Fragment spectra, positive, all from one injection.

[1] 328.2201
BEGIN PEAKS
120.081 100 C8H10N+
110.071 36 C5H8N3+
103.055 26 C8H7+
136.076 19 C8H10NO+
229.153 15
215.138 12
84.083 11
121.084 11
129.102 10
156.077 8 C6H10N3O2+
86.098 7
98.061 6 C5H8NO+
95.061 5 C5H7N2+
93.070 5 C7H9+
123.048 5
102.050 5
130.088 4
175.120 4
116.070 4 C5H10NO2+
112.082 3
84.046 3
155.087 3
101.070 3
183.117 3
130.102 3
104.057 3
230.158 3
216.135 3
119.051 3
159.093 3
162.055 3
169.133 3
127.088 2
85.085 2
113.076 2
181.100 2
END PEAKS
Ion C16H30N3O4+, likely [M+H]+ of C16H29N3O4; structure open. This scan alone may not settle the call. Estimated probability 0.79. tR 3.0 min.

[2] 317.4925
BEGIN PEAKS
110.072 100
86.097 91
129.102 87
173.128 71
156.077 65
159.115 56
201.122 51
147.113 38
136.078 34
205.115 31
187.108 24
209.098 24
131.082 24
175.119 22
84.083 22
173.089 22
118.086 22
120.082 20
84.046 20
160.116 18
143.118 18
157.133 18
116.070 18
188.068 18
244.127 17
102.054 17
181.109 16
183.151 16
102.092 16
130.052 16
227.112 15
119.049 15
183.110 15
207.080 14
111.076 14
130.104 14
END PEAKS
Low-mass fragments fit 116.070 C5H10NO2+, 102.092 C5H12NO+, 86.097 C5H12N+. tR 3.0 min.

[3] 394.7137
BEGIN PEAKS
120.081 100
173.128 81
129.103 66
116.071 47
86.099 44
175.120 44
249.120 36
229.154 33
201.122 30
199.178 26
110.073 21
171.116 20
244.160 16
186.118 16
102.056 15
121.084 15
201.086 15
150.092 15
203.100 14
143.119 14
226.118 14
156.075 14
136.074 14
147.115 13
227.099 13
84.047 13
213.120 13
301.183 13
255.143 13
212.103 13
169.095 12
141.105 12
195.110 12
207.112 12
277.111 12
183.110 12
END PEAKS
Low-mass fragments fit 150.092 C9H12NO+, 143.119 C7H15N2O+, 120.081 C8H10N+, 116.071 C5H10NO2+. tR 2.9 min.

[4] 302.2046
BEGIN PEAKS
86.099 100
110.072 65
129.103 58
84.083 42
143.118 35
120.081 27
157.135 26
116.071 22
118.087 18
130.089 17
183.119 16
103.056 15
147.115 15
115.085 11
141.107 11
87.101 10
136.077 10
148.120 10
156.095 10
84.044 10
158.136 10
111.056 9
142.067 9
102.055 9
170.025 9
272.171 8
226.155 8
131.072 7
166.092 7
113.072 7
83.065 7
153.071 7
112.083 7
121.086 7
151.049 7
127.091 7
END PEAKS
Low-mass fragments fit 118.087 C5H12NO2+, 102.055 C4H8NO2+, 84.044 C4H6NO+. tR 2.9 min.

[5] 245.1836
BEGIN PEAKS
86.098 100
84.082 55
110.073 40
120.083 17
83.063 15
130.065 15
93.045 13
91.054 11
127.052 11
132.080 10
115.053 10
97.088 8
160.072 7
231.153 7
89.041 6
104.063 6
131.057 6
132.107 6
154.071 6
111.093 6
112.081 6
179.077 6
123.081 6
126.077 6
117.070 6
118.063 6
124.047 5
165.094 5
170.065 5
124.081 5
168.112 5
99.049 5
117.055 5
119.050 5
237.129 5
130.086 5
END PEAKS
Ion formula probably C12H25N2O3+. This scan alone may not settle the call. tR 2.9 min.

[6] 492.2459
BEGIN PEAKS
120.081 100 C8H10N+
255.144 31
121.084 25
175.120 24
215.139 15 C10H19N2O3+
177.102 14 C10H13N2O+
256.148 13
136.075 13 C8H10NO+
115.090 12
344.213 12
343.208 11
272.167 11
254.150 10 C12H20N3O3+
140.082 10 C6H10N3O+
158.093 10 C6H12N3O2+
129.103 10
161.075 10
104.055 9
288.077 8 C17H10N3O2+
110.072 8 C5H8N3+
244.090 8
191.118 7 C11H15N2O+
141.064 7
159.082 7
201.121 7
86.095 7
197.125 7
458.233 6
103.056 6
216.102 6 C13H14NO2+
169.097 6 C8H13N2O2+
277.136 6
113.072 6
129.068 6
289.083 6
212.133 6
END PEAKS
Ion formula probably C28H34N3O5+. This scan alone may not settle the call. Estimated probability 0.74. tR 2.9 min.

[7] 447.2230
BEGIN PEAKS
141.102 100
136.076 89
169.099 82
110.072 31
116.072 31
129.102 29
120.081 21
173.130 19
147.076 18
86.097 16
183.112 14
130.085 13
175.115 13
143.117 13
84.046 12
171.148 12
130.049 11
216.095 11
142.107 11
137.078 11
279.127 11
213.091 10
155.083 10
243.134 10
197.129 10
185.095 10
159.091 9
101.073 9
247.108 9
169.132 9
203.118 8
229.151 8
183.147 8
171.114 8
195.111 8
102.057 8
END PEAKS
Low-mass fragments fit 159.091 C10H11N2+, 147.076 C5H11N2O3+, 141.102 C7H13N2O+, 136.076 C8H10NO+, 130.049 C5H8NO3+, 120.081 C8H10N+. Ranked ion formulas (unconfirmed): C19H33N6NaO3P+ (score 0.18, explains 83%). tR 2.9 min.

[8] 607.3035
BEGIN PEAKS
183.149 100 C10H19N2O+
136.076 85 C8H10NO+
316.186 50 C14H26N3O5+
211.144 48 C11H19N2O2+
181.095 31 C7H11N5O+•
244.130 27
215.137 26
201.123 24 C9H17N2O3+
147.077 23 C5H11N2O3+
171.114 21 C8H15N2O2+
261.091 19 C18H13O2+
240.134 19 C11H18N3O3+
129.102 17
110.073 17
187.070 17 C5H9N5O3+•
217.083 17 C9H9N6O+
219.130 16
157.096 16
292.128 15
187.107 14 C8H15N2O3+
185.092 13 C8H13N2O3+
185.127 13
260.091 12
231.093 12 C4H15N4O7+
293.130 12
426.235 12 C19H32N5O6+
157.134 12 C8H17N2O+
258.113 11 C15H16NO3+
86.096 11 C5H12N+
159.089 11
199.111 11 C14H15O+
259.091 11
216.102 10 C13H14NO2+
275.107 10 C19H15O2+
265.083 10 C13H9N6O+
286.143 10 C17H20NO3+
END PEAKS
Ion C28H43N6O9+, likely [M+H]+ of C28H42N6O9; structure open. This scan alone may not settle the call. Estimated probability 0.88. tR 3.0 min.
Ranked candidates for C28H42N6O9 [M+H]+: 0.06 CC(C)CC(NC(=O)C1CCCN1C(=O)C(CCC(N)=O)NC(=O)C(N)Cc1ccc(O)cc1)C(=O)NC(CO)C(=O)O (in silico); 0.04 CCC(C)C(NC(=O)C1CCCN1C(=O)C(CCC(N)=O)NC(=O)C(N)Cc1ccc(O)cc1)C(=O)NC(CO)C(=O)O (in silico); 0.90 something else

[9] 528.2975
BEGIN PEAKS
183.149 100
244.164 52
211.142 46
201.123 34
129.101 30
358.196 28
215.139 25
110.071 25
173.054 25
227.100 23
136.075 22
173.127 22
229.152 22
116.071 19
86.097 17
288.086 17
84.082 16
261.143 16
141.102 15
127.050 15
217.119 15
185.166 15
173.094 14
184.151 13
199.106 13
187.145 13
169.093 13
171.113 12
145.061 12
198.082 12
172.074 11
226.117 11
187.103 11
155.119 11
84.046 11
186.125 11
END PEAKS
Low-mass fragments fit 171.113 C8H15N2O2+, 141.102 C7H13N2O+, 127.050 C5H7N2O2+, 116.071 C5H10NO2+, 110.071 C5H8N3+, 86.097 C5H12N+. tR 2.9 min.

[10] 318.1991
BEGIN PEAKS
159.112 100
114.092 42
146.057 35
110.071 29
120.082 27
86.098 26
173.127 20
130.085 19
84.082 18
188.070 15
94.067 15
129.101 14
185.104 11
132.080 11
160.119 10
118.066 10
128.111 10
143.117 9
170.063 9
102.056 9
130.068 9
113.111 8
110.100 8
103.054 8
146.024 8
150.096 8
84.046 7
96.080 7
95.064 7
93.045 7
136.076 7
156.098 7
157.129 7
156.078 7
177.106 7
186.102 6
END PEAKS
Ion formula probably C14H28N3O5+. This scan alone may not settle the call. tR 2.9 min.

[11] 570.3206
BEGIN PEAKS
215.138 100
257.124 33
186.088 18 C7H12N3O3+
229.127 17 C7H15N7O2+•
328.195 17
216.142 14
157.097 10 C7H13N2O2+
356.190 10 C10H26N7O7+
311.168 10 C9H23N6O6+
285.157 9
183.111 8
155.083 7
254.147 7
258.127 6
129.068 6
129.103 6
228.135 5
169.096 5 C8H13N2O2+
244.130 5
171.112 5 C8H15N2O2+
286.168 4
304.151 4
169.136 4
257.164 4 C16H21N2O+
143.118 4 C7H15N2O+
329.201 4
156.078 4
183.149 4
240.133 3
197.128 3
185.092 3
201.122 3
213.120 3
101.073 3
226.115 3
357.203 3
END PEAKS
Ion C25H44N7O8+, likely [M+H]+ of C25H43N7O8; structure open. Estimated probability 0.73. tR 2.9 min.

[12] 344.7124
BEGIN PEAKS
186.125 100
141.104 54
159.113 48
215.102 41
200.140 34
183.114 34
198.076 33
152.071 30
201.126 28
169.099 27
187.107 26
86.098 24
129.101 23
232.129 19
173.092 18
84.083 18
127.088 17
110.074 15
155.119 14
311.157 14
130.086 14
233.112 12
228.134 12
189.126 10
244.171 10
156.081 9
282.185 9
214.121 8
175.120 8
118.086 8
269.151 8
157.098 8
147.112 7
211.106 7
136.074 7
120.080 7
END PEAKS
Low-mass fragments fit 130.086 C6H12NO2+, 120.080 C8H10N+, 118.086 C5H12NO2+. tR 2.9 min.

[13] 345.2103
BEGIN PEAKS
152.071 100 C8H10NO2+
127.087 66 C6H11N2O+
141.103 54 C7H13N2O+
86.099 49
120.082 43
110.074 41
84.081 34 C5H10N+
129.104 32
159.111 31
130.087 27
138.090 25 C6H10N4+•
136.077 23
173.089 23
198.074 22 C7H10N4O3+•
183.114 22
215.100 20
169.096 19
115.053 17
155.117 17 C8H15N2O+
130.051 17 C5H8NO3+
147.112 16 C6H15N2O2+
158.092 15 C6H12N3O2+
169.132 15
197.128 14 C10H17N2O2+
175.120 14
186.126 14
156.103 13
142.106 13
187.141 13
201.122 13
155.081 11 C7H11N2O2+
226.121 11
93.048 11
173.130 11
157.096 10 C7H13N2O2+
81.041 10
END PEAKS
Ion C15H29N4O5+, likely [M+H]+ of C15H28N4O5; structure open. This scan alone may not settle the call. Estimated probability 0.85. tR 2.9 min.
Ranked candidates for C15H28N4O5 [M+H]+: 0.05 Asn-Leu-Val, CC(C)CC(NC(=O)C(N)CC(N)=O)C(=O)NC(C(=O)O)C(C)C; 0.04 Asn-Val-Leu, CC(C)CC(NC(=O)C(NC(=O)C(N)CC(N)=O)C(C)C)C(=O)O; 0.03 Leu-Asn-Val, CC(C)CC(N)C(=O)NC(CC(N)=O)C(=O)NC(C(=O)O)C(C)C; 0.88 something else

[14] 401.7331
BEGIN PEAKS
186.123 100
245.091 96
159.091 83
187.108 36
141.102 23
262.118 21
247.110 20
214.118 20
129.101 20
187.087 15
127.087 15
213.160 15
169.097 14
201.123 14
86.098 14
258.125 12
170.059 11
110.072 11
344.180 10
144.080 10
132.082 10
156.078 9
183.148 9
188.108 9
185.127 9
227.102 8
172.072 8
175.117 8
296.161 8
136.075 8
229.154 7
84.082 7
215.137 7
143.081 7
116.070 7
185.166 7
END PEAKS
Low-mass fragments fit 159.091 C10H11N2+, 143.081 C6H11N2O2+, 127.087 C6H11N2O+, 116.070 C5H10NO2+. tR 2.9 min.

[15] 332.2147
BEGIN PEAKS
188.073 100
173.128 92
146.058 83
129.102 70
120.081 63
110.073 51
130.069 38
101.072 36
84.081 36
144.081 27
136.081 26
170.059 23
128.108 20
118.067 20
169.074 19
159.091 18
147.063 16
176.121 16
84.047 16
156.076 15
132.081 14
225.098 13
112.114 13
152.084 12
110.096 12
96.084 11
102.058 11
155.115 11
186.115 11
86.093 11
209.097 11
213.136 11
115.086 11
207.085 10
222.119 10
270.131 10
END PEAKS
Ion formula probably C15H30N3O5+. This scan alone may not settle the call. tR 2.9 min.

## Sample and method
Species: Mus musculus
MS platform: maXis 4G
Sample metadata: extract: methanol-water (7:3); material: duodenum; treatment: vehicle
Dataset: Bile acids gavage experiment
